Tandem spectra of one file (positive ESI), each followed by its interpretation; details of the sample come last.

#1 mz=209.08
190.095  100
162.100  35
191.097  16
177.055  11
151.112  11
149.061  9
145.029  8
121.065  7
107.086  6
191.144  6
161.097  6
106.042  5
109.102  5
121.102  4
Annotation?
By mass alone: 107.086 C8H11+. No formula scored well. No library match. It comes off at 188 s.

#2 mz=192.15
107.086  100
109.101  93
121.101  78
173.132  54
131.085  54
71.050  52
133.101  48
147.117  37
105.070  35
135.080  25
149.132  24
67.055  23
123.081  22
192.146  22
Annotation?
By mass alone: 67.055 C5H7+. No formula scored well. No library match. It comes off at 196 s.

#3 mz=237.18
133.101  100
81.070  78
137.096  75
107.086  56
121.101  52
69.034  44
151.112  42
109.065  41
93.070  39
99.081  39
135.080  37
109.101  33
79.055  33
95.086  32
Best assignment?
No formula scored well. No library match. It comes off at 204 s.

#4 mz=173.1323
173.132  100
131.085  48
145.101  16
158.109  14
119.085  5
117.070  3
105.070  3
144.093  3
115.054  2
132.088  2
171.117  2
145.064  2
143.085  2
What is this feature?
No formula scored well. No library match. It comes off at 195 s.

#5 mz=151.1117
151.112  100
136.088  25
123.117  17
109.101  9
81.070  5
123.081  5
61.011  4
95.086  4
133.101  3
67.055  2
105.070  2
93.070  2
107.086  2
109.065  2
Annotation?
By mass alone: 81.070 C6H9+, 67.055 C5H7+. No formula scored well. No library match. It comes off at 207 s.

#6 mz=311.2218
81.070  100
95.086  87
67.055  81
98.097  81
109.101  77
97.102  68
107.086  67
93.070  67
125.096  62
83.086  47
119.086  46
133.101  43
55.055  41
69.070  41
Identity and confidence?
By mass alone: 98.097 C6H12N+, 97.102 C7H13+, 83.086 C6H11+, 69.070 C5H9+, 67.055 C5H7+, 55.055 C4H7+. No formula scored well. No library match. It comes off at 200 s.

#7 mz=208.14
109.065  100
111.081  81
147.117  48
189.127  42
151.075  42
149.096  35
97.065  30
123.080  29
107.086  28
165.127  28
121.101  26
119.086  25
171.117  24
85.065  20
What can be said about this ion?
Composition C13H19O2+; not identified further. The selected precursor is its M+1 isotope peak. It comes off at 212 s.

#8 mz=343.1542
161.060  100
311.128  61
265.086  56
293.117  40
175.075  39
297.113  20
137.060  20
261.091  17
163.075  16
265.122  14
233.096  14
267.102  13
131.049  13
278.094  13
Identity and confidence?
No formula scored well. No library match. It comes off at 204 s.

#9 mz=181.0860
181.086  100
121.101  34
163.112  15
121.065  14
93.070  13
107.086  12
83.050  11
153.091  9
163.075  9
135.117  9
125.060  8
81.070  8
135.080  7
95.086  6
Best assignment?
By mass alone: 81.070 C6H9+. No formula scored well. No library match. It comes off at 208 s.

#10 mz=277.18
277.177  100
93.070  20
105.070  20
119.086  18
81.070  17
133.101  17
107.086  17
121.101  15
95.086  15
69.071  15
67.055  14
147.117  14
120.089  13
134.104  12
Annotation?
By mass alone: 81.070 C6H9+, 69.071 C5H9+, 67.055 C5H7+. No formula scored well. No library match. It comes off at 206 s.

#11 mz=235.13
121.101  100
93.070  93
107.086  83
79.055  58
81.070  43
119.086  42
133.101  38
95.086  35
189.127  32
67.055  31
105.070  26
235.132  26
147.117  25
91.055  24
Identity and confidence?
By mass alone: 81.070 C6H9+, 79.055 C6H7+, 67.055 C5H7+. No formula scored well. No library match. It comes off at 208 s.

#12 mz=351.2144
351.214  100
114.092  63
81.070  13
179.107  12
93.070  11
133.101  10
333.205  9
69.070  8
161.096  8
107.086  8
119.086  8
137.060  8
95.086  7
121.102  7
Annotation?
By mass alone: 93.070 C7H9+, 81.070 C6H9+, 69.070 C5H9+. No formula scored well. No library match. It comes off at 210 s.

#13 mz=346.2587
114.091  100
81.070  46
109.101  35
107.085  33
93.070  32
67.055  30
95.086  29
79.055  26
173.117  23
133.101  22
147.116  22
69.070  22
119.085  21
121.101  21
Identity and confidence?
By mass alone: 81.070 C6H9+, 79.055 C6H7+, 69.070 C5H9+. No formula scored well. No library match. It comes off at 204 s.

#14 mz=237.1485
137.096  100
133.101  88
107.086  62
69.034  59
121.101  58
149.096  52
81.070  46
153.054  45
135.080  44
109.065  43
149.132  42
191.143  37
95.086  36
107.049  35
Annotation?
No formula scored well. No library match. It comes off at 200 s.

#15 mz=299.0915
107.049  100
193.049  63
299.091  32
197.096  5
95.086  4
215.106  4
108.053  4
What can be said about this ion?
No formula scored well. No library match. It comes off at 205 s.

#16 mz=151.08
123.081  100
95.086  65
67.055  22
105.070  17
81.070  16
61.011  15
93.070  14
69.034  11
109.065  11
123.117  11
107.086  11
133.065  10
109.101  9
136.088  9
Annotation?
No formula scored well. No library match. It comes off at 205 s.

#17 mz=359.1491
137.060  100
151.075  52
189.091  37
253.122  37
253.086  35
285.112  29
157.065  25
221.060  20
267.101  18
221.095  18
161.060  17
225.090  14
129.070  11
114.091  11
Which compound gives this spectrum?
No formula scored well. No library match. It comes off at 208 s.

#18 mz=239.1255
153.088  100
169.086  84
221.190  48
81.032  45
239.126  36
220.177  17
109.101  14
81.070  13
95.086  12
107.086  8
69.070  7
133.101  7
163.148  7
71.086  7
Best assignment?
By mass alone: 81.070 C6H9+, 71.086 C5H11+, 69.070 C5H9+. No formula scored well. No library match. It comes off at 210 s.

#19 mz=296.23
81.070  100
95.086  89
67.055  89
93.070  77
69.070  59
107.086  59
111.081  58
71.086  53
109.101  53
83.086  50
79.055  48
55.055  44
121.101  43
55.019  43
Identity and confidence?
Tentatively the lipid FA 18:3;O (C18H30O3, [M+H]+). The selected precursor is its M+1 isotope peak. It comes off at 214 s.

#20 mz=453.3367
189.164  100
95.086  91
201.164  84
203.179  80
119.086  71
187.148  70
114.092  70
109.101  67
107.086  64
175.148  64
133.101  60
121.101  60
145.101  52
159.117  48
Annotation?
No formula scored well. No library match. It comes off at 203 s.

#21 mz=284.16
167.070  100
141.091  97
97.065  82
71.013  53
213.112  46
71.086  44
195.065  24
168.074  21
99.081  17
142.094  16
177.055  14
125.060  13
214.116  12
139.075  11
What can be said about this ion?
Ion formula probably C15H23O5+. The selected precursor is its M+1 isotope peak. It comes off at 189 s.

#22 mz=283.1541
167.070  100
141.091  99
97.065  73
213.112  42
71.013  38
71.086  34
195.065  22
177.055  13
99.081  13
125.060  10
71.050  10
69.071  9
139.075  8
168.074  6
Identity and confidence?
By mass alone: 71.086 C5H11+, 71.013 C3H3O2+, 69.071 C5H9+. No formula scored well. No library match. It comes off at 198 s.

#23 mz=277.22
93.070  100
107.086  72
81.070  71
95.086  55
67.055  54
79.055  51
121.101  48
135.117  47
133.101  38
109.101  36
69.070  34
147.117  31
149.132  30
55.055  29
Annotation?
By mass alone: 69.070 C5H9+, 67.055 C5H7+, 55.055 C4H7+. No formula scored well. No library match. It comes off at 213 s.

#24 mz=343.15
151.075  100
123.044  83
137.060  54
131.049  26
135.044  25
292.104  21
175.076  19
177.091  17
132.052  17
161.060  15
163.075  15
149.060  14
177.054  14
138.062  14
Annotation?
No formula scored well. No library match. It comes off at 194 s.

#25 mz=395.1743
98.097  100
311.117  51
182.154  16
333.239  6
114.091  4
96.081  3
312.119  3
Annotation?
By mass alone: 98.097 C6H12N+. No formula scored well. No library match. It comes off at 195 s.

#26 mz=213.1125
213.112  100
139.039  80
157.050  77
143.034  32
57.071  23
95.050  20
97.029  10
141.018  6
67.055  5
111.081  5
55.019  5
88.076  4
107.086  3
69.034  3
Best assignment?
By mass alone: 67.055 C5H7+, 57.071 C4H9+, 55.019 C3H3O+. No formula scored well. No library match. It comes off at 190 s.

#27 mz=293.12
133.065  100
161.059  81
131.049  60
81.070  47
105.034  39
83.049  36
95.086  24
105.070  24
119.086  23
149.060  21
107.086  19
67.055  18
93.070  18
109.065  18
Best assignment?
By mass alone: 67.055 C5H7+. No formula scored well. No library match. It comes off at 193 s.

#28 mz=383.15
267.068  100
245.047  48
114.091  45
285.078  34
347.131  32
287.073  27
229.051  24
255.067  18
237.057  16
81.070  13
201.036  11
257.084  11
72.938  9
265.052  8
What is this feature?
No formula scored well. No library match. It comes off at 202 s.

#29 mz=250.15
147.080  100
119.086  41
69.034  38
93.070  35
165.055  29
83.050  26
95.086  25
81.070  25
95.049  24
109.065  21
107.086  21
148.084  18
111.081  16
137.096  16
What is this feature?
No formula scored well. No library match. It comes off at 211 s.

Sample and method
Sample origin: Euphorbiaceae
Mass spectrometer: Q-Exactive Plus
Preparation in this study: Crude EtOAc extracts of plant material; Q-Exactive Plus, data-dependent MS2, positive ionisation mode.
Sample: extract: ethyl acetate; material: plant crude extract; setting: New Caledonia; method: Q-Exactive Plus, ddMS2, positive mode
Data set: New Caledonian Euphorbiaceae part1
